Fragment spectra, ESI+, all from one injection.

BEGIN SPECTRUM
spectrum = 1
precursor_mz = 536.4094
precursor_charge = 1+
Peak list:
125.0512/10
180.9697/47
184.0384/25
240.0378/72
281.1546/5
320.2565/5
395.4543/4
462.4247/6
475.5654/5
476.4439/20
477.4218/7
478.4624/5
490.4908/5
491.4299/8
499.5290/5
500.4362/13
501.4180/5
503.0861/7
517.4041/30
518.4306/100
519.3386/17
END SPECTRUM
Ion formula C28H59NO6P+; adduct and structure open. This scan alone may not settle the call. Much of the strong signal is not assigned to this ion. Elutes at 12.1 min.

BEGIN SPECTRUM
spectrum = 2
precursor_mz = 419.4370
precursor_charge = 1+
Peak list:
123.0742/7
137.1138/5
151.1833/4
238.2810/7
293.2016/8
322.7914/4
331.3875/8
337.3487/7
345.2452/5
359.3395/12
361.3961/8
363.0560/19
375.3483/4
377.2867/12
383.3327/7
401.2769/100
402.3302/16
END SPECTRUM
Best ion formula, uncertain: C28H55N2+. This scan alone may not settle the call. Elutes at 12.8 min.

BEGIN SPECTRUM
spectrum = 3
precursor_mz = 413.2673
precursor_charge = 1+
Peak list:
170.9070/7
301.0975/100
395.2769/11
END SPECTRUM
Ion formula C24H38NaO4+; adduct and structure open. This ion alone may not settle the call. Much of the strong signal is not assigned to this ion. Elutes at 12.0 min.

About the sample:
Organism or sample type: Homo sapiens
Mass spectrometer: LTQ Orbitrap Velos
Time: 24 h
Material: cells
Treatment: mock infection
Strain: HEK293T-ACE2
Data set: A global lipid map reveals host dependency factors conserved across SARS-CoV-2 variants
Accession: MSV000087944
